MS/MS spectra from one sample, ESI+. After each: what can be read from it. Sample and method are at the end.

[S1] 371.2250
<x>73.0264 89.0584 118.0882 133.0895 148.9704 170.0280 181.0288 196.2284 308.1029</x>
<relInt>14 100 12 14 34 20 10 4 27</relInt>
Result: The ion is C16H35O9+. This scan alone may not settle the call. Elutes at 1.0 min.

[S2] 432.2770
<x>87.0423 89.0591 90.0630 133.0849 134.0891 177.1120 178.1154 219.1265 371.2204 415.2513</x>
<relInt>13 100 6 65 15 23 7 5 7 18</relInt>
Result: Likely Nonaethylene glycol, OCCOCCOCCOCCOCCOCCOCCOCCOCCO (C18H38O10, [M+NH4]+). Likely class: Organooxygen compounds. Estimated probability 0.86. Elutes at 1.0 min.
Peak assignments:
415.2513 = C18H39O10+
177.1120 = C8H17O4+
133.0849 = C6H13O3+
89.0591 = C4H9O2+
87.0423 = C4H7O2+
Candidates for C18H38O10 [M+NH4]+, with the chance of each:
Nonaethylene glycol, OCCOCCOCCOCCOCCOCCOCCOCCOCCO, p=0.86
other, p=0.14

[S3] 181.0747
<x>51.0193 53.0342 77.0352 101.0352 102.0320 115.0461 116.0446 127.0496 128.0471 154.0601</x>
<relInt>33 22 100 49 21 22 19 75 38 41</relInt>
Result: Tentative composition C12H9N2+. Much of the strong signal is not assigned to this ion. Elutes at 1.1 min.

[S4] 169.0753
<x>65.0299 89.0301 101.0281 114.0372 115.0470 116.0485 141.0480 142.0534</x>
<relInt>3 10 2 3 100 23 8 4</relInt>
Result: The ion is C11H9N2+. Elutes at 1.1 min.

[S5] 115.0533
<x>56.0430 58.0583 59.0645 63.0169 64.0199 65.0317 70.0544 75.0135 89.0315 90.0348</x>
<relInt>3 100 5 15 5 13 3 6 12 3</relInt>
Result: Tentative composition C9H7+. May be an in-source fragment. Much of the strong signal is not assigned to this ion. Elutes at 1.1 min.

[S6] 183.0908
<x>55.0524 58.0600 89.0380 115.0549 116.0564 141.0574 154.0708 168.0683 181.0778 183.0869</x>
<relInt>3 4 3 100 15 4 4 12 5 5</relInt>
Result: Likely Harman, Cc1nccc2c1[nH]c1ccccc12 (C12H10N2, [M+H]+). Likely class: Harmala alkaloids. Estimated probability 0.88. Elutes at 1.2 min.
Peak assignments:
115.0549 = C9H7+
Candidates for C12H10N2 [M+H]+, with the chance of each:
Harman, Cc1nccc2c1[nH]c1ccccc12, p=0.88
other, p=0.12

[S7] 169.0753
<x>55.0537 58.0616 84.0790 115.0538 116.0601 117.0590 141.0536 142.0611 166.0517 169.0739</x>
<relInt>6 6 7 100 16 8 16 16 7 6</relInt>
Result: Ion C11H9N2+, likely [M+H]+ of C11H8N2; structure open. This scan alone may not settle the call. Estimated probability 0.91. Elutes at 1.2 min.
Peak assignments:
169.0739 = C11H9N2+ (precursor)
115.0538 = C9H7+
Candidates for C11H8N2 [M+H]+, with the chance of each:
Norharman, c1ccc2c(c1)[nH]c1cnccc12, p=0.26
Carboline, c1ccc2c(c1)[nH]c1ncccc12, p=0.08
other, p=0.66

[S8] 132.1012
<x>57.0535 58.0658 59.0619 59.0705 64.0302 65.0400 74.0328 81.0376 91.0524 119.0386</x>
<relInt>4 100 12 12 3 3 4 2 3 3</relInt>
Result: The ion is C6H14NO2+. This scan alone may not settle the call. Estimated probability 0.98. Elutes at 1.2 min.
Peak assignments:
58.0658 = C3H8N+
Candidates, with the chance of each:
Alanine betaine, CC(C(=O)[O-])[N+](C)(C)C as [M+H]+, p=0.30
(2-methoxy-2-oxoethyl)-trimethylazanium, COC(=O)C[N+](C)(C)C as [M]+, p=0.06
Beta-alanine betaine, C[N+](C)(C)CCC(=O)[O-] as [M+H]+, p=0.04
(3-hydroxy-2-oxopropyl)-trimethylazanium, C[N+](C)(C)CC(=O)CO as [M]+, p=0.03
other, p=0.57

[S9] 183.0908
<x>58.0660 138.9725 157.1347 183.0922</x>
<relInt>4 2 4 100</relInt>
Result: The ion is C12H11N2+. This scan alone may not settle the call. Elutes at 1.2 min.

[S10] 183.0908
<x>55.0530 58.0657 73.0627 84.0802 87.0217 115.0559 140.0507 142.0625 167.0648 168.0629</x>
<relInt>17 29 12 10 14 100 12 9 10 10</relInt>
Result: The ion is C12H11N2+. Much of the strong signal is not assigned to this ion. Elutes at 1.2 min.

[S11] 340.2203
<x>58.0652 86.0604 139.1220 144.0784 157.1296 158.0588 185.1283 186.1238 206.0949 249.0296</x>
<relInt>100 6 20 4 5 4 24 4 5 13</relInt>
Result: Fragments with one fitting formula: 86.0604 C4H8NO+, 58.0652 C3H8N+. Formula candidates: C17H30N3O4+ (74% of fragment height). Elutes at 1.2 min.

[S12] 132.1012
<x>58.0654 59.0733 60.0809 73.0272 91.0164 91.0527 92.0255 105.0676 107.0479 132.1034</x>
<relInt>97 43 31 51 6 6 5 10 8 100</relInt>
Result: Neutral losses: C3H9N to 73.0272. Fragments with one fitting formula: 73.0272 C3H5O2+, 60.0809 C3H10N+, 58.0654 C3H8N+. Formula candidates: C6H14NO2+ (60% of fragment height). Elutes at 1.2 min.

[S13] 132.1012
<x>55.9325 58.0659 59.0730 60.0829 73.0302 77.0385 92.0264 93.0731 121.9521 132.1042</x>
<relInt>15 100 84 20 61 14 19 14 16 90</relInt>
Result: Fragments with one fitting formula: 58.0659 C3H8N+. Elutes at 1.2 min.

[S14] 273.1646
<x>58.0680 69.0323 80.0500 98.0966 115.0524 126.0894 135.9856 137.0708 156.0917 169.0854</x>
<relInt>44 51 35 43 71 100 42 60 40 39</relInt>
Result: Fragments with one fitting formula: 98.0966 C6H12N+, 80.0500 C5H6N+. Elutes at 1.3 min.

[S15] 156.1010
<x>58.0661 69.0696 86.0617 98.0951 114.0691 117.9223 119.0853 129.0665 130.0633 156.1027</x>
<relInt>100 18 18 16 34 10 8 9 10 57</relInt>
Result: Ion C8H14NO2+, likely [M+H]+ of C8H13NO2; structure open. Estimated probability 0.72. Elutes at 1.3 min.
Peak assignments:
156.1027 = C8H14NO2+ (precursor)
98.0951 = C6H12N+
69.0696 = C5H9+
58.0661 = C3H8N+
Candidates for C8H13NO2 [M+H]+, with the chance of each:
4,5-dimethoxy-1-methyl-2H-pyridine, COC1=CCN(C)C=C1OC, p=0.12
3,8-dimethyl-6-oxa-3-azabicyclo[3.2.1]octan-7-one, CC1C2CN(C)CC1C(=O)O2, p=0.06
1,5,5-trimethylpiperidine-2,4-dione, CN1CC(C)(C)C(=O)CC1=O, p=0.03
other, p=0.79

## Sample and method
Source: Antarctic bacteria
Mass spectrometer: Agilent QTOF
Treatment: sodium nitroprusside (SNP)
Medium: ISP4
Study: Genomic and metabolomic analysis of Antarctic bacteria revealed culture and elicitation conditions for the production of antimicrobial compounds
